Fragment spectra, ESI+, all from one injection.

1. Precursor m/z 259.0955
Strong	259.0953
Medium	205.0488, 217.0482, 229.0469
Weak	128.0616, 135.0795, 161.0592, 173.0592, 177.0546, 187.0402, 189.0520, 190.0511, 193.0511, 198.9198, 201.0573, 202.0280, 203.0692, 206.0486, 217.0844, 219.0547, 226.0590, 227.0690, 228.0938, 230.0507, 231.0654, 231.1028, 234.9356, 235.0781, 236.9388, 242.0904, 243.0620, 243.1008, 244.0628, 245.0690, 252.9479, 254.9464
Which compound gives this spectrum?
Ion C15H15O4+, likely [M+H]+ of C15H14O4; structure open. Confidence 0.72. tR 366 s.
Peaks:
135.0795: C9H11O+
161.0592: C10H9O2+
173.0592: C11H9O2+
177.0546: C10H9O3+
189.0520: C11H9O3+
203.0692: C12H11O3+
205.0488: C11H9O4+
217.0482: C12H9O4+
217.0844: C13H13O3+
227.0690: C14H11O3+
229.0469: C13H9O4+
231.0654: C13H11O4+
243.0620: C14H11O4+
259.0953: C15H15O4+ precursor

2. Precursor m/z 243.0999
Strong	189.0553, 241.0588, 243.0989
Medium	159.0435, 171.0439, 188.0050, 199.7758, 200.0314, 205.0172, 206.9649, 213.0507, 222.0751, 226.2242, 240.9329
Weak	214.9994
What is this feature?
Ion formula C15H15O3+; adduct and structure open. This scan alone may not settle the call. tR 362 s.

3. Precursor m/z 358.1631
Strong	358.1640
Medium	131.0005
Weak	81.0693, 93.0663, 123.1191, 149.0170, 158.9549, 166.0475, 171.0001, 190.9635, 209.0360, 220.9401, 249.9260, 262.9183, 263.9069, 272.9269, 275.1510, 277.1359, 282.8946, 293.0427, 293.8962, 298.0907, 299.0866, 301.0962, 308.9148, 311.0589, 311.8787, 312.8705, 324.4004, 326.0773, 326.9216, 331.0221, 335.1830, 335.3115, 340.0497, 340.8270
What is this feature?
Ion formula probably C20H24NO5+. This scan alone may not settle the call. tR 383 s.

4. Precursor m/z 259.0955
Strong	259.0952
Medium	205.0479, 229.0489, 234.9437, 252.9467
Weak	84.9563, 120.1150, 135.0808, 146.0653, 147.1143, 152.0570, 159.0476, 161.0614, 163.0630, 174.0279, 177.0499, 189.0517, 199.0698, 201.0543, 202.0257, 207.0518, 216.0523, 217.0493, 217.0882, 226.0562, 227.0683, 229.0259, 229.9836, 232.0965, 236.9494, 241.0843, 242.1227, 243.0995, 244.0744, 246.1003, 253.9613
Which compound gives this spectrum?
Ion formula probably C15H15O4+. tR 364 s.

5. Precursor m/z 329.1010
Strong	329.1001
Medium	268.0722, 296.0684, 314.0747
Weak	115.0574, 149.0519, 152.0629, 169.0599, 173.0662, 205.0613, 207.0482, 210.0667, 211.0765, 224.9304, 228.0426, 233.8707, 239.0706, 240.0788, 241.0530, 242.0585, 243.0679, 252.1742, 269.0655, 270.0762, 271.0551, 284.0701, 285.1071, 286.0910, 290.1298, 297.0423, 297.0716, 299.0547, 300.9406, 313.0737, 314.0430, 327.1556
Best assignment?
Ion C18H17O6+, likely [M+H]+ of C18H16O6; structure open. Confidence 0.84. tR 365 s.
Peaks:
205.0613: C15H9O+
239.0706: C15H11O3+
271.0551: C15H11O5+
285.1071: C17H17O4+
297.0716: C17H13O5+
299.0547: C16H11O6+
329.1001: C18H17O6+ precursor
Candidates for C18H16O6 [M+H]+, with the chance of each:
2-(2-hydroxyphenyl)-5,6,7-trimethoxychromen-4-one, COc1cc2oc(-c3ccccc3O)cc(=O)c2c(OC)c1OC: 0.05
4-(4-hydroxyphenyl)-5,6,7-trimethoxychromen-2-one, COc1cc2oc(=O)cc(-c3ccc(O)cc3)c2c(OC)c1OC: 0.04
COc1cc(-c2cc(=O)oc3cc(O)ccc23)cc(OC)c1OC: 0.04
5-Hydroxy-6,7,4'-trimethoxyisoflavone, COc1ccc(-c2coc3cc(OC)c(OC)c(O)c3c2=O)cc1: 0.03
other: 0.84

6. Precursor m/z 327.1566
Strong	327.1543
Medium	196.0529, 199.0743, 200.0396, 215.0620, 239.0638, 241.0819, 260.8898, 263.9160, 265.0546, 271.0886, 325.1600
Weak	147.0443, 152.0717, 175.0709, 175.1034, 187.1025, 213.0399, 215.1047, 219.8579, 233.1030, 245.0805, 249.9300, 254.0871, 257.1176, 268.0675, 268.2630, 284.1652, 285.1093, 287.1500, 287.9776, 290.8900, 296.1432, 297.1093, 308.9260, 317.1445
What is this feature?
Ion formula probably C20H23O4+. This scan alone may not settle the call. tR 381 s.

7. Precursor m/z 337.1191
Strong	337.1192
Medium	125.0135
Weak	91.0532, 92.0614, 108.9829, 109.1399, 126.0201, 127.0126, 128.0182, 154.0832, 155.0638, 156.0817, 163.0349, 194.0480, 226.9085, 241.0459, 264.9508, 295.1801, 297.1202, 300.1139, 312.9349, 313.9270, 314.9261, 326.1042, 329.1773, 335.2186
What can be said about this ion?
[M+H]+ of C19H17ClN4, probably Fenbuconazole, N#CC(CCc1ccc(Cl)cc1)(Cn1cncn1)c1ccccc1. This scan alone may not settle the call. Confidence 0.74. tR 375 s.
Peaks:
125.0135: C7H6Cl+ chlorobenzyl
194.0480: C9H9ClN3+
337.1192: C19H18ClN4+ precursor
Candidates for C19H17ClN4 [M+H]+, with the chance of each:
Fenbuconazole, N#CC(CCc1ccc(Cl)cc1)(Cn1cncn1)c1ccccc1: 0.74
other: 0.26

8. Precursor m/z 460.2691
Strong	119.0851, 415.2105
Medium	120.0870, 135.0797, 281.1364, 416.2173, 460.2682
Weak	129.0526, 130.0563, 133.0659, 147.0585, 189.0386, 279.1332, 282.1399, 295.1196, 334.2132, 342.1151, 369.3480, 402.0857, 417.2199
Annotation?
Ion formula probably C26H38NO6+. Confidence 0.59. tR 364 s.
Peaks:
119.0851: C9H11+
135.0797: C9H11O+
281.1364: C15H21O5+
415.2105: C24H31O6+
460.2682: C26H38NO6+ precursor

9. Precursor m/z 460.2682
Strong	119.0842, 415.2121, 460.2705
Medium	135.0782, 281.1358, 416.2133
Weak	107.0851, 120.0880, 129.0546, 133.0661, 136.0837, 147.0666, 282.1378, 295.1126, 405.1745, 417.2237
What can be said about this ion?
Ion formula probably C26H38NO6+. Confidence 0.59. tR 365 s.
Peaks:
119.0842: C9H11+
129.0546: C6H9O3+
135.0782: C9H11O+
281.1358: C15H21O5+
415.2121: C24H31O6+
460.2705: C26H38NO6+ precursor

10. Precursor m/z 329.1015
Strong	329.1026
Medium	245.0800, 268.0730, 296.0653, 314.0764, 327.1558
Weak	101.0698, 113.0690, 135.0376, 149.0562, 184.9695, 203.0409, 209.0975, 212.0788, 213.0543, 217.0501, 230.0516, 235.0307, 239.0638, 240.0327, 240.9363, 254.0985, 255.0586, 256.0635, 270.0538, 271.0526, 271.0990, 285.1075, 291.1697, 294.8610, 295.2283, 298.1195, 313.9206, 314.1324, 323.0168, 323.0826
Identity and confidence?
Ion formula C18H17O6+; adduct and structure open. This scan alone may not settle the call. tR 367 s.

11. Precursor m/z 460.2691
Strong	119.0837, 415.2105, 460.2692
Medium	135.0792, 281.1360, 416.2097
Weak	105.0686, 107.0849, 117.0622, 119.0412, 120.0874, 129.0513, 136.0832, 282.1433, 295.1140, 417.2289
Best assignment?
Ion formula probably C26H38NO6+. Confidence 0.59. tR 366 s.
Peaks:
119.0837: C9H11+
135.0792: C9H11O+
281.1360: C15H21O5+
415.2105: C24H31O6+
460.2692: C26H38NO6+ precursor

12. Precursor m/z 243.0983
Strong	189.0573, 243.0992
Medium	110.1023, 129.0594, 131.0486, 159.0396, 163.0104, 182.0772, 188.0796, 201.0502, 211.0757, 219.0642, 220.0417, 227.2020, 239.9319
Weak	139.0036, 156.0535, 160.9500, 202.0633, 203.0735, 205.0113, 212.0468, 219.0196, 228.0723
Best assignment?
Ion formula C15H15O3+; adduct and structure open. This scan alone may not settle the call. Much of the strong signal is not assigned to this ion. tR 369 s.

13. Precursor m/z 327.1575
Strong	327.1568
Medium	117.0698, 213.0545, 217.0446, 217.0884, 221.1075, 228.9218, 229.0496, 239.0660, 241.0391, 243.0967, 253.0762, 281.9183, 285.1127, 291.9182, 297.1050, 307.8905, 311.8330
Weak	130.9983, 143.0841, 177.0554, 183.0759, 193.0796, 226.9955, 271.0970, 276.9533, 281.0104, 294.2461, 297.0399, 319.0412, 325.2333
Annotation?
Ion formula C20H23O4+; adduct and structure open. This scan alone may not settle the call. tR 382 s.

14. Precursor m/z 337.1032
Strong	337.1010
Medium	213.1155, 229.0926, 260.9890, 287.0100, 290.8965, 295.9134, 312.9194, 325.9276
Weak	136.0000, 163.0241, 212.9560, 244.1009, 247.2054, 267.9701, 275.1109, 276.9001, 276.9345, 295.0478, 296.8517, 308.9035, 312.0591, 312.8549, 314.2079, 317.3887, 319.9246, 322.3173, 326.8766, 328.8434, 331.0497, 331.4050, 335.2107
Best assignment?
Ion formula probably C18H18NaO5+. This ion alone may not settle the call. Much of the strong signal is not assigned to this ion. tR 360 s.

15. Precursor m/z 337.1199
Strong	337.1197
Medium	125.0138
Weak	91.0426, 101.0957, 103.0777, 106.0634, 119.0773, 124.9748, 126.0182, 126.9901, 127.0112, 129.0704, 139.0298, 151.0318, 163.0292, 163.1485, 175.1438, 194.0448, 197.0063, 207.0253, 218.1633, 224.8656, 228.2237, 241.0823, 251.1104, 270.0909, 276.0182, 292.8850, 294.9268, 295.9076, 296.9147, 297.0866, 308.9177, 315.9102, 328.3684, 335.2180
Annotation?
[M+H]+ of C19H17ClN4, probably Fenbuconazole, N#CC(CCc1ccc(Cl)cc1)(Cn1cncn1)c1ccccc1. This scan alone may not settle the call. Confidence 0.74. tR 376 s.
Peaks:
125.0138: C7H6Cl+ chlorobenzyl
129.0704: C10H9+
194.0448: C9H9ClN3+
297.0866: C16H14ClN4+
337.1197: C19H18ClN4+ precursor
Candidates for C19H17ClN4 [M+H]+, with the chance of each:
Fenbuconazole, N#CC(CCc1ccc(Cl)cc1)(Cn1cncn1)c1ccccc1: 0.74
other: 0.26

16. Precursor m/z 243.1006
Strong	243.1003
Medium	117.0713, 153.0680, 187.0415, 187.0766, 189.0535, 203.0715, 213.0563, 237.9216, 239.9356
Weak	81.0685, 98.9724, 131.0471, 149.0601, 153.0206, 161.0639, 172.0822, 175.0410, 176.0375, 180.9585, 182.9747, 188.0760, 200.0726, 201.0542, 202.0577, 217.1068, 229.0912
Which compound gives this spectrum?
Ion formula probably C15H15O3+. tR 372 s.

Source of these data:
Source: Citrus sinensis
MS platform: maXis 4G
Preparation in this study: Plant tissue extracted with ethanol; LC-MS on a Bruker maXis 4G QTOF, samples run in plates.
Genotype: rootstock: Swingle
Strain: Valencia
Hlb disease rating: 5
Material: Budwood
Dataset: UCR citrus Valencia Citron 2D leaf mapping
Tags: citrus, HLB, greening, leaf, orange, citron
